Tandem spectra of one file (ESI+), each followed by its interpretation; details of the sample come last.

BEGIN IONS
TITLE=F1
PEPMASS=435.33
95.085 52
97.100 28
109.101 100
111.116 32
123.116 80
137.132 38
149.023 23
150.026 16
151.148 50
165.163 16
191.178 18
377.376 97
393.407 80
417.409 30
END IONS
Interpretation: Low-mass fragments fit 165.163 C12H21+, 151.148 C11H19+, 137.132 C10H17+, 123.116 C9H15+, 111.116 C8H15+, 109.101 C8H13+, 97.100 C7H13+, 95.085 C7H11+. It comes off at 2437 s.

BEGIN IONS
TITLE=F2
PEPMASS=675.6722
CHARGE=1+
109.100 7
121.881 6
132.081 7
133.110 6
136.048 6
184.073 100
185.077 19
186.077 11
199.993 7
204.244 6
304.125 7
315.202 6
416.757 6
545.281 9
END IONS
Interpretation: Low-mass fragments fit 132.081 C9H10N+, 109.100 C8H13+. It comes off at 2260 s.

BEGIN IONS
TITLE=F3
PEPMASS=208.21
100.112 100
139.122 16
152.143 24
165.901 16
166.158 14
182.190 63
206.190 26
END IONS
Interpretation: No confident match or formula. It comes off at 4838 s.

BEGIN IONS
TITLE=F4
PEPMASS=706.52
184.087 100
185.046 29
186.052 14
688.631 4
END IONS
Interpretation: Unknown. It comes off at 2792 s.

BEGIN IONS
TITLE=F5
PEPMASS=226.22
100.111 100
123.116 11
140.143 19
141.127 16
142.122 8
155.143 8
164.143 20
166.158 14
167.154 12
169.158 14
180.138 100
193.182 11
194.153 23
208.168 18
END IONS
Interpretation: Unknown. It comes off at 4693 s.

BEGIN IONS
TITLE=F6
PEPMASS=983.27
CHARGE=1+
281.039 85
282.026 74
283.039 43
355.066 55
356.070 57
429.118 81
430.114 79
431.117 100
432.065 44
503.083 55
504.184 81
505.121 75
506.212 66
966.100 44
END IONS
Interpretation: Likely siloxane background ion. This scan alone may not settle the call. (p = 0.93). It comes off at 4103 s.

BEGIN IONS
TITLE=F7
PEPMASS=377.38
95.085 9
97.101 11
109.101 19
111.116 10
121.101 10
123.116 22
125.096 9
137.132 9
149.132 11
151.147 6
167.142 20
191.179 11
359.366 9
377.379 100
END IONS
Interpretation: Low-mass fragments fit 167.142 C11H19O+, 151.147 C11H19+, 149.132 C11H17+, 137.132 C10H17+, 125.096 C8H13O+, 123.116 C9H15+, 121.101 C9H13+, 111.116 C8H15+, 109.101 C8H13+, 97.101 C7H13+, 95.085 C7H11+. It comes off at 2849 s.

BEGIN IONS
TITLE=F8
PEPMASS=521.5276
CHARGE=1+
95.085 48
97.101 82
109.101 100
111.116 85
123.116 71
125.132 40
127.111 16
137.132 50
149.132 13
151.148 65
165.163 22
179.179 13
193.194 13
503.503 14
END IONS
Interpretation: Low-mass fragments fit 165.163 C12H21+, 151.148 C11H19+, 149.132 C11H17+, 137.132 C10H17+, 127.111 C8H15O+, 125.132 C9H17+, 123.116 C9H15+, 111.116 C8H15+, 109.101 C8H13+, 97.101 C7H13+, 95.085 C7H11+. It comes off at 3297 s.

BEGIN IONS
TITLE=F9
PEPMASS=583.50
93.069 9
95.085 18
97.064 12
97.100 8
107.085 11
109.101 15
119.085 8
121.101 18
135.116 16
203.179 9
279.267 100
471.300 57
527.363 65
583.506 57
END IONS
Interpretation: Low-mass fragments fit 135.116 C10H15+, 121.101 C9H13+, 119.085 C9H11+, 109.101 C8H13+, 107.085 C8H11+, 97.100 C7H13+, 95.085 C7H11+, 93.069 C7H9+. It comes off at 3372 s.

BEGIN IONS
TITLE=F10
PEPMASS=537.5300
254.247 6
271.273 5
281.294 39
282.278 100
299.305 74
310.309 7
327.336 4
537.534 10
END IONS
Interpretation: No annotation. It comes off at 3498 s.

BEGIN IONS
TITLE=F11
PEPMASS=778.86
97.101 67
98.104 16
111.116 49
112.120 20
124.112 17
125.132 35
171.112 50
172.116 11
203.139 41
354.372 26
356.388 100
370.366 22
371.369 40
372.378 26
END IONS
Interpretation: Low-mass fragments fit 125.132 C9H17+, 124.112 C8H14N+, 111.116 C8H15+, 97.101 C7H13+. It comes off at 4419 s.

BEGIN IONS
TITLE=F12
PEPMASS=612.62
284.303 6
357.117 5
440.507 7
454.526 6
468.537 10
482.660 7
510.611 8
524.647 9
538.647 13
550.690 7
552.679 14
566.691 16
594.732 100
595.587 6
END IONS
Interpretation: Likely inorganic or metal-containing ion. (p = 0.65). It comes off at 3696 s.

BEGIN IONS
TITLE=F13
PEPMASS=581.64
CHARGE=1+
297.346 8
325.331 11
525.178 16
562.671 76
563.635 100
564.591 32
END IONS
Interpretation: Likely inorganic or metal-containing ion. (p = 0.65). It comes off at 5172 s.

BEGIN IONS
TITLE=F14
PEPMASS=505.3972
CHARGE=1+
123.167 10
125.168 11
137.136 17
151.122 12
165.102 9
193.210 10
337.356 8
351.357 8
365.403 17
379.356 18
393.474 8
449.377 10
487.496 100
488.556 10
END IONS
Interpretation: Low-mass fragments fit 165.102 C9H13N2O+, 151.122 C9H15N2+. It comes off at 4284 s.

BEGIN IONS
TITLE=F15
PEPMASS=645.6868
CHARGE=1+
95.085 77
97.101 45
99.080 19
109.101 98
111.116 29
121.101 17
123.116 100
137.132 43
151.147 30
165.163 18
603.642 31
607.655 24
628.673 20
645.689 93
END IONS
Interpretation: Low-mass fragments fit 165.163 C12H21+, 151.147 C11H19+, 137.132 C10H17+, 123.116 C9H15+, 121.101 C9H13+, 111.116 C8H15+, 109.101 C8H13+, 97.101 C7H13+, 95.085 C7H11+. It comes off at 4203 s.

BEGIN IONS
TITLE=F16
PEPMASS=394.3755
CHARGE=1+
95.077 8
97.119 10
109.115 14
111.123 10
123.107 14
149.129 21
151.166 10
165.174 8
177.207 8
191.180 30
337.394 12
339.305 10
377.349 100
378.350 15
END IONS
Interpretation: Not annotated. It comes off at 2620 s.

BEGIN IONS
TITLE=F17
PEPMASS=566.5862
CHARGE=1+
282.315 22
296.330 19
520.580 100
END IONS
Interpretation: Not annotated. It comes off at 4287 s.

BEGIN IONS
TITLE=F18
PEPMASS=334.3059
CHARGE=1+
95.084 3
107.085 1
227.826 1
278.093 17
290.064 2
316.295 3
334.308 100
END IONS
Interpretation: Low-mass fragments fit 107.085 C8H11+. It comes off at 2316 s.

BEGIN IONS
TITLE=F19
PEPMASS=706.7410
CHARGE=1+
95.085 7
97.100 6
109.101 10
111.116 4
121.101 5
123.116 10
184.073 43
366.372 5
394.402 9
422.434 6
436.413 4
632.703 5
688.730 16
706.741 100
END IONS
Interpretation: Low-mass fragments fit 123.116 C9H15+, 121.101 C9H13+, 111.116 C8H15+, 109.101 C8H13+, 97.100 C7H13+, 95.085 C7H11+. It comes off at 4208 s.

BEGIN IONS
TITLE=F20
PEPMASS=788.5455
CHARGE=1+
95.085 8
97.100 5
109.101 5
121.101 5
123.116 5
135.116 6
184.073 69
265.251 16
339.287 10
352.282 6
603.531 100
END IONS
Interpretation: Low-mass fragments fit 135.116 C10H15+, 121.101 C9H13+, 109.101 C8H13+, 97.100 C7H13+, 95.085 C7H11+. It comes off at 2371 s.

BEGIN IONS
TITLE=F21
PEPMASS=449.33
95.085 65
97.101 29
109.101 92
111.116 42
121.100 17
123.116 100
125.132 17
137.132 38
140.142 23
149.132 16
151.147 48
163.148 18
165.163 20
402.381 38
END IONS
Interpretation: Low-mass fragments fit 165.163 C12H21+, 163.148 C12H19+, 151.147 C11H19+, 149.132 C11H17+, 140.142 C9H18N+, 137.132 C10H17+, 125.132 C9H17+, 123.116 C9H15+, 121.100 C9H13+, 111.116 C8H15+, 109.101 C8H13+, 97.101 C7H13+, 95.085 C7H11+. It comes off at 2241 s.

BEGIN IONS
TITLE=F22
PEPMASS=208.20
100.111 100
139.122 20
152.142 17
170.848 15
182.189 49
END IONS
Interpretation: Not annotated. It comes off at 4774 s.

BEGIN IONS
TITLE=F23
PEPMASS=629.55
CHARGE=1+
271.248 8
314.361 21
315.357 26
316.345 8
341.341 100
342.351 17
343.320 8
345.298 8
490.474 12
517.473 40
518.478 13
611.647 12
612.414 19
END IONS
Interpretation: No annotation. It comes off at 2368 s.

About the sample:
Species: Homo sapiens
Acquired on: LTQ Orbitrap Velos
Material: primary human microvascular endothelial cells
Treatment: mock infection
Method: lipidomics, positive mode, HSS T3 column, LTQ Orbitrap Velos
Time: 24 h
Extract: MPLEx chloroform phase (lipids)
Data set: Primary human microvascular endothelial cells lipidome response to an icMERS (GNPS)
MassIVE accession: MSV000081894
